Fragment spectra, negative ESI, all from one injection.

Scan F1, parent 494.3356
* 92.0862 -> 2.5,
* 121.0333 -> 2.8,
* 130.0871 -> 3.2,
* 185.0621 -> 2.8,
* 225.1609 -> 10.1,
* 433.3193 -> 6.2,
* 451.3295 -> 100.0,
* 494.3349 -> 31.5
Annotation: Neutral losses: HNCO to 451.3295. CE 27.5.

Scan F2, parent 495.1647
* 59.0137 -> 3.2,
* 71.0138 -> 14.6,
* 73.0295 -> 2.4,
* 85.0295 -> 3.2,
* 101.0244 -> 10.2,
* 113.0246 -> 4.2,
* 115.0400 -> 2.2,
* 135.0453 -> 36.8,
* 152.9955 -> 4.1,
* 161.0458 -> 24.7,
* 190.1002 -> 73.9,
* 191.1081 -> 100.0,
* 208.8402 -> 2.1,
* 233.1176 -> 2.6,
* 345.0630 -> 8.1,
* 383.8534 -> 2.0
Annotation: Candidate ion formulas, none certain: C20H32O12P- (92% of fragment height); C27H27O9- (89% of fragment height). Assuming C20H32O12P-: main product ions: 345.0630 C17H13O8-, 191.1081 C12H15O2-, 161.0458 C6H9O5-, 152.9955 C3H6O5P-, 135.0453 C8H7O2-, 113.0246 C5H5O3-, 101.0244 C4H5O3-, 71.0138 C3H3O2-. CE 27.5.

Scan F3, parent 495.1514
* 59.0138 -> 23.2 C2H3O2-,
* 71.0138 -> 9.5 C3H3O2-,
* 73.0294 -> 10.6 C3H5O2-,
* 75.0087 -> 2.5,
* 85.0292 -> 2.1,
* 89.0245 -> 2.0,
* 101.0246 -> 13.4 C4H5O3-,
* 113.0245 -> 8.9 C5H5O3-,
* 117.0346 -> 8.5 C8H5O-,
* 119.0501 -> 3.5,
* 121.0295 -> 3.9,
* 133.0293 -> 2.4,
* 145.0296 -> 100.0 C9H5O2-,
* 163.0402 -> 4.1 C9H7O3-,
* 241.0504 -> 2.6,
* 253.0513 -> 3.3,
* 256.0749 -> 7.1,
* 257.0458 -> 3.3,
* 259.0608 -> 3.3,
* 268.0739 -> 8.4,
* 269.0453 -> 3.1,
* 271.0612 -> 3.4,
* 272.0699 -> 2.5,
* 284.0714 -> 2.6,
* 285.0418 -> 2.3,
* 333.2099 -> 2.6,
* 405.0960 -> 2.7,
* 417.0985 -> 27.3,
* 420.1240 -> 4.1,
* 432.1230 -> 25.9,
* 435.1468 -> 9.8,
* 435.2230 -> 20.6,
* 447.1462 -> 42.2,
* 451.1621 -> 73.8 C22H27O10-,
* 465.1551 -> 20.8,
* 477.1530 -> 3.6
Annotation: Likely formula C23H28O12 ([M-H]-, ion C23H27O12-). CE 27.5.

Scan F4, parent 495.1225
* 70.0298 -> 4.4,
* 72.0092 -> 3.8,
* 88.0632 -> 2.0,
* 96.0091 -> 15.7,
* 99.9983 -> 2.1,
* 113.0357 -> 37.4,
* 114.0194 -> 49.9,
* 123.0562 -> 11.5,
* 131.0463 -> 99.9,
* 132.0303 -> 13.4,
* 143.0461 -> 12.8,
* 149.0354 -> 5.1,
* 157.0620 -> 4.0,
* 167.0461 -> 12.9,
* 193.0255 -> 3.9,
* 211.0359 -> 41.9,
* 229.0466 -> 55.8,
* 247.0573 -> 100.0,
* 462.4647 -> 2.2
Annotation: Possibly a dimer of the ion at 247.0573. Fragments with one fitting formula: 143.0461 C5H7N2O3-, 123.0562 C6H7N2O-, 114.0194 C4H4NO3-, 113.0357 C4H5N2O2-, 96.0091 C4H2NO2-. Candidate ion formulas, none certain: C25H23N2O7S- (95% of fragment height). CE 27.5.

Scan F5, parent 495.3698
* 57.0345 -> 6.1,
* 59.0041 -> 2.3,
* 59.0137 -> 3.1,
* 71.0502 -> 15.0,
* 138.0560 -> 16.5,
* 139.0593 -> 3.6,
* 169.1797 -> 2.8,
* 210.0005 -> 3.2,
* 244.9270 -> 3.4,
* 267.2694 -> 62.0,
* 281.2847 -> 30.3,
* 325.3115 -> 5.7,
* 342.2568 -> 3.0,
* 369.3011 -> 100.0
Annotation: Candidate ion formulas, none certain: C30H47N4O2- (82% of fragment height). If right, neutral C30H48N4O2, [M-H]-. Assuming C30H47N4O2-: fragments: 369.3011 C23H37N4-, 325.3115 C21H41O2-, 281.2847 C19H37O-, 267.2694 C18H35O-, 138.0560 C7H8NO2-, 71.0502 C4H7O-, 57.0345 C3H5O-. CE 27.5.

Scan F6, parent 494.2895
* 78.9590 -> 100.0 O3P-,
* 96.9695 -> 10.4 H2O4P-,
* 152.9958 -> 31.7 C3H6O5P-,
* 171.0065 -> 48.6 C3H8O6P-,
* 420.2519 -> 4.3 C20H39NO6P-,
* 494.2895 -> 95.1 C23H45NO8P- precursor
Annotation: Best ion formula, uncertain: C23H45NO8P-. CE 27.5.
Possible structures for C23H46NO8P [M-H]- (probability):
- CCCCCCCCCCC(=O)OCC(O)COP(=O)(O)OCCNC(=O)CCCCCC: 0.14
- CCCCCCCCCCC(=O)NCCOP(=O)(O)OCC(O)COC(=O)CCCCCC: 0.08
- CCCCCCCCCCCCC(=O)OCC(O)COP(=O)(O)OCCNC(=O)CCCC: 0.07
- CCCCCCCCC(=O)NCCOP(=O)(O)OCC(O)COC(=O)CCCCCCCC: 0.07
- CCCCCCCCCCCCCC(=O)OCC(O)COP(=O)(O)OCCNC(=O)CCC: 0.05
- other: 0.59

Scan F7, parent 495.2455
* 59.0138 -> 39.3 C2H3O2-,
* 61.9884 -> 2.8,
* 71.0138 -> 36.9 C3H3O2-,
* 72.9931 -> 3.9,
* 73.0295 -> 15.9 C3H5O2-,
* 78.9590 -> 3.8,
* 83.0139 -> 4.4 C4H3O2-,
* 85.0295 -> 18.2 C4H5O2-,
* 89.0244 -> 8.6 C3H5O3-,
* 99.0082 -> 2.9,
* 101.0244 -> 34.5 C4H5O3-,
* 113.0244 -> 17.8 C5H5O3-,
* 119.0495 -> 2.7,
* 135.0454 -> 3.4,
* 161.0456 -> 10.0 C6H9O5-,
* 163.0400 -> 3.6,
* 165.8367 -> 2.0,
* 190.1001 -> 3.3,
* 191.1084 -> 15.6 C12H15O2-,
* 241.0508 -> 2.5,
* 253.0488 -> 2.1,
* 256.0767 -> 2.6,
* 268.0754 -> 3.3,
* 269.0469 -> 3.3,
* 289.1661 -> 14.3 C14H25O6-,
* 417.0985 -> 17.2,
* 420.1235 -> 3.8,
* 432.1209 -> 13.3,
* 435.1577 -> 3.7,
* 435.2237 -> 100.0 C20H35O10-,
* 440.2386 -> 2.2,
* 447.1454 -> 26.3,
* 465.1549 -> 11.8
Annotation: Likely formula C20H36O10 ([M+CH3COO]-, ion C22H39O12-). CE 27.5.
Possible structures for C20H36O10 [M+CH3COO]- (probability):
- C=CC(CCCCC)OC1OC(COC2OC(C)C(O)C(O)C2O)C(O)C(O)C1O: 0.23
- other: 0.77

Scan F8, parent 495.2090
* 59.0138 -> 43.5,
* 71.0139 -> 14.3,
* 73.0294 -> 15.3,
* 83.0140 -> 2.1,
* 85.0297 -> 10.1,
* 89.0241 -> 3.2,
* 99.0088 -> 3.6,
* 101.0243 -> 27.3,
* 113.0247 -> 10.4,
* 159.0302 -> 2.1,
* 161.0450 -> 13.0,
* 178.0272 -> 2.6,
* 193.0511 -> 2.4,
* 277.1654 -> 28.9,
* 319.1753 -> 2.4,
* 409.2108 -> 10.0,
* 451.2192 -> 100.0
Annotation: Neutral losses: CO2 to 451.2192. Candidate ion formulas, none certain: C21H35O13- (91% of fragment height). If right, neutral C20H34O11, [M+HCOO]-. Assuming C21H35O13-: assigned ions: 451.2192 C20H35O11-, 277.1654 C13H25O6-, 161.0450 C6H9O5-, 113.0247 C5H5O3-, 101.0243 C4H5O3-, 85.0297 C4H5O2-, 73.0294 C3H5O2-, 71.0139 C3H3O2-, 59.0138 C2H3O2-. CE 27.5.

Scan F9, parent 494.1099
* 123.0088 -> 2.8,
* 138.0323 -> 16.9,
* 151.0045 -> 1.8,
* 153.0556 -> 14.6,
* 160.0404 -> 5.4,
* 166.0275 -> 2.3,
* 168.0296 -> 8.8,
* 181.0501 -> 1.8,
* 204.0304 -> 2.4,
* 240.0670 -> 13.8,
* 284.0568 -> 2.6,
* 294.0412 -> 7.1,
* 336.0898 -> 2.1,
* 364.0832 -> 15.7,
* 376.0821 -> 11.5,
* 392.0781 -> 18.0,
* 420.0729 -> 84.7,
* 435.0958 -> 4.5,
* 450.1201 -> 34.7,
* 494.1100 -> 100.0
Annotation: Neutral losses: CO2 to 450.1201. Fragments with one fitting formula: 153.0556 C8H9O3-. CE 27.5.

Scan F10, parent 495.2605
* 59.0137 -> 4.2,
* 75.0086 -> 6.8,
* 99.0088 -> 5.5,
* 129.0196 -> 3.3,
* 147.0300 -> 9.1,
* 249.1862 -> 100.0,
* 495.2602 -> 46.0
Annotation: Candidate ion formulas, none certain: C26H39O9- (88% of fragment height); C27H35N4O5- (92% of fragment height). If right, neutral C26H40O9, [M-H]-. Assuming C26H39O9-: main product ions: 249.1862 C16H25O2-, 147.0300 C5H7O5-, 99.0088 C4H3O3-, 75.0086 C2H3O3-, 59.0137 C2H3O2-. CE 27.5.

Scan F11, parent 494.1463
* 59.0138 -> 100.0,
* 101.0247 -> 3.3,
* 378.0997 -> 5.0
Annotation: Candidate ion formulas, none certain: C26H24NO9- (95% of fragment height); C23H25FNO10- (95% of fragment height). If right, neutral C26H25NO9, [M-H]-. Assuming C26H24NO9-: fragment formulas: 378.0997 C21H16NO6-, 59.0138 C2H3O2-. CE 27.5.

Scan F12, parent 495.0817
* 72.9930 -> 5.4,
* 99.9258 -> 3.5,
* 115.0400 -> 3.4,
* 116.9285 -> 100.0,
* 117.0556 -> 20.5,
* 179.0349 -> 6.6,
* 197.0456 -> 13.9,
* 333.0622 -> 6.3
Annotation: Fragments with one fitting formula: 117.0556 C5H9O3-, 72.9930 C2HO3-. CE 27.5.

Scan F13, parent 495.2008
* 78.9590 -> 100.0 O3P-,
* 96.9694 -> 3.5,
* 125.0972 -> 20.3 C8H13O-,
* 152.9957 -> 30.8 C3H6O5P-,
* 171.1028 -> 51.5 C9H15O3-,
* 187.0976 -> 25.5 C9H15O4-,
* 495.2006 -> 61.6 C21H36O11P- precursor
Annotation: Tentatively the lipid PA 18:2;O3 (C21H37O11P, [M-H]-). CE 27.5.

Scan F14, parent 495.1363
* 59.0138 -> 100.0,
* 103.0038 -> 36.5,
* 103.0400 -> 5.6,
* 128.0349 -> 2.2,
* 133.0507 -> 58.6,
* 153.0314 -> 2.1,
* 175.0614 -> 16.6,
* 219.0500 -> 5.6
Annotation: Fragments with one fitting formula: 133.0507 C5H9O4-, 103.0400 C4H7O3-, 103.0038 C3H3O4-, 59.0138 C2H3O2-. Candidate ion formulas, none certain: C20H23N4O11- (90% of fragment height). CE 27.5.

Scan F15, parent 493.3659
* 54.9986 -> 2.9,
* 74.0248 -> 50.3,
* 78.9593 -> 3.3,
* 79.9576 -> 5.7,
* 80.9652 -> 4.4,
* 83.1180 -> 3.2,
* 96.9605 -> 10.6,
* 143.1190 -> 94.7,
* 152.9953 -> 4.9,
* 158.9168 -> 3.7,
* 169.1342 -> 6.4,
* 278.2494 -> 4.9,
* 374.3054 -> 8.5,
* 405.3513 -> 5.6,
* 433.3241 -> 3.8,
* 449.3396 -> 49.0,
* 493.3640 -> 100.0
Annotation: Fragments with one fitting formula: 143.1190 C7H15N2O-, 74.0248 C2H4NO2-. Candidate ion formulas, none certain: C28H49N2O5- (59% of fragment height). CE 27.5.

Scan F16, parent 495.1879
* 59.0139 -> 2.2,
* 71.0138 -> 11.9 C3H3O2-,
* 73.0294 -> 4.8 C3H5O2-,
* 85.0294 -> 5.2 C4H5O2-,
* 101.0246 -> 8.2 C4H5O3-,
* 113.0245 -> 6.5 C5H5O3-,
* 135.0452 -> 29.6 C8H7O2-,
* 136.0532 -> 2.7,
* 148.0528 -> 2.2,
* 161.0456 -> 23.2 C6H9O5-,
* 190.1002 -> 64.7 C12H14O2-•,
* 191.1079 -> 100.0 C12H15O2-,
* 353.1597 -> 4.6 C18H25O7-,
* 495.1884 -> 23.2 C24H31O11- precursor
Annotation: Best ion formula, uncertain: C24H31O11-. CE 27.5.

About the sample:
Source given for the study: Coptis chinensis
Mass spectrometer: Q Exactive
Title: Reference metabolome of Coptis chinensis, several tissues, redundant spectra removed
